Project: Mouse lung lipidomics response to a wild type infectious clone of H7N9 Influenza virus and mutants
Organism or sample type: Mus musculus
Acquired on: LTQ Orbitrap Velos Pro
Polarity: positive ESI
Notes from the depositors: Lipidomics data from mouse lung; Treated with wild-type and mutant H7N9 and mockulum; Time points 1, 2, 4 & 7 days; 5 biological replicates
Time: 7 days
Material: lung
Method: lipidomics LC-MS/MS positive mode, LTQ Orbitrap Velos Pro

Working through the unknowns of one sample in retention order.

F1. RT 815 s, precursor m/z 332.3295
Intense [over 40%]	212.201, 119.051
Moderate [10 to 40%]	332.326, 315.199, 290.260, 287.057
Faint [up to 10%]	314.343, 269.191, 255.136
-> Composition C23H42N+; not identified further. This scan alone may not settle the call. Much of the strong signal is not assigned to this ion.

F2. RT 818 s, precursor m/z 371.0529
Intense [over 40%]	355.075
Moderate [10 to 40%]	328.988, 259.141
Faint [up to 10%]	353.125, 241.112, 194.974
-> Likely metal adduct ion. This scan alone may not settle the call. (p = 0.76)

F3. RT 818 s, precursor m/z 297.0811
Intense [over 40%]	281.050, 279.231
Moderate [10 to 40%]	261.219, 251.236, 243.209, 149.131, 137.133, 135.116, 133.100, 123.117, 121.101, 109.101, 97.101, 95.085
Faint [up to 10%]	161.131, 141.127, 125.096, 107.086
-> Low-mass fragments fit 107.086 C8H11+, 97.101 C7H13+, 95.085 C7H11+.

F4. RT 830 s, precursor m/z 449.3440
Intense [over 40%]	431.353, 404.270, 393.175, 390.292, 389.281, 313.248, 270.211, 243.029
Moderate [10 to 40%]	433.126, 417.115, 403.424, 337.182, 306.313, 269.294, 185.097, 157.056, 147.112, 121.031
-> Low-mass fragments fit 147.112 C6H15N2O2+.

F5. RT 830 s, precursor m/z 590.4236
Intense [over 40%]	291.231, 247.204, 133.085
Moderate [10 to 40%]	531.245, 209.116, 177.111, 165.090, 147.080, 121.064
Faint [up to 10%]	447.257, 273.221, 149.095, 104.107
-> [M+NH4]+ of C31H56O9; a weak lead is CCCCCCCCCc1ccc(OCCOCCOCCOCCOCCOCCOCCOCCO)cc1 or something close to it. (p = 0.52).
Peaks:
  121.064: C8H9O+
  147.080: C10H11O+
  149.095: C10H13O+
  165.090: C10H13O2+
  209.116: C12H17O3+
  247.204: C17H27O+
  273.221: C19H29O+
  291.231: C19H31O2+
  447.257: C22H39O9+ loss of C9H21N
Ranked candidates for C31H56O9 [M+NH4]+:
  25% CCCCCCCCCc1ccc(OCCOCCOCCOCCOCCOCCOCCOCCO)cc1
  8% CCCCCCC(C)(C)c1ccc(OCCOCCOCCOCCOCCOCCOCCOCCO)cc1
  4% CCCCC(CCCC)c1ccc(OCCOCCOCCOCCOCCOCCOCCOCCO)cc1
  4% CCC(C)CCC(CC)c1ccc(OCCOCCOCCOCCOCCOCCOCCOCCO)cc1
  59% not listed

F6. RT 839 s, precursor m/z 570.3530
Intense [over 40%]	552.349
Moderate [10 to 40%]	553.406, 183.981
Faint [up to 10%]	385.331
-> Composition C30H53NO7P+; not identified further. This scan alone may not settle the call.

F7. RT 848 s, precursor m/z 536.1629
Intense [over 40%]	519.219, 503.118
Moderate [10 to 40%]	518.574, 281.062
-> Likely siloxane background ion. This scan alone may not settle the call. (p = 0.93)

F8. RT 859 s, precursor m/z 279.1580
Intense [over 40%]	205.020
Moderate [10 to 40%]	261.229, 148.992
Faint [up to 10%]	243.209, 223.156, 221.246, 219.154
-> Composition C16H23O4+; not identified further. This scan alone may not settle the call. Much of the strong signal is not assigned to this ion.

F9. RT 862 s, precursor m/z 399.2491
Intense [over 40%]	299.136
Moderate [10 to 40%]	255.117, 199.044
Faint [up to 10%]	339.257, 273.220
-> Composition C18H40O7P+; not identified further. This scan alone may not settle the call. Much of the strong signal is not assigned to this ion.

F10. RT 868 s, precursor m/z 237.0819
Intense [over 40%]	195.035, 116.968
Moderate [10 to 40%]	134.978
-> Probably not a sample metabolite as such: calcium adduct ion, CaC8H21O3S+. (p = 0.93)

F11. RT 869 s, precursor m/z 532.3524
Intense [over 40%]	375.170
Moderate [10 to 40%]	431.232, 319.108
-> Formula candidates: C31H51NO4P+ (100% of fragment height). Top candidate: [M+H]+ of C31H50NO4P. Assuming C31H51NO4P+: fragment formulas: 431.232 C25H36O4P+, 375.170 C21H28O4P+, 319.108 C17H20O4P+.

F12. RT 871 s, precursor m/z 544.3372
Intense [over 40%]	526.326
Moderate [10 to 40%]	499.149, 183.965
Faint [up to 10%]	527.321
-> Tentatively the lipid LPC 20:4 (C28H50NO7P, [M+H]+). This scan alone may not settle the call. (p = 0.58).
Peaks:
  526.326: C28H49NO6P+ loss of H2O

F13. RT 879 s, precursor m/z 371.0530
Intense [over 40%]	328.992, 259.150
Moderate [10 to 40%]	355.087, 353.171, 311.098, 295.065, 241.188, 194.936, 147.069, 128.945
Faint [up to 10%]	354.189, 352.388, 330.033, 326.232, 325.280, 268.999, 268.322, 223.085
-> Likely metal adduct ion. This scan alone may not settle the call. (p = 0.72)

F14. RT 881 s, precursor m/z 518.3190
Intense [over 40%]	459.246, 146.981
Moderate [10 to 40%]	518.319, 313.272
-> Likely formula C24H50NO7P ([M+Na]+, ion C24H50NNaO7P+). (p = 1.00).
Peaks:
  146.981: C2H5NaO4P+
  313.272: C19H37O3+
  459.246: C21H41NaO7P+ loss of C3H9N
  518.319: C24H50NNaO7P+ (precursor)

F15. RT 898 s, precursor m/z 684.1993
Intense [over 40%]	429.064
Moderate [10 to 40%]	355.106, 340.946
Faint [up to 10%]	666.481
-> Likely siloxane background ion. This scan alone may not settle the call. (p = 0.93)
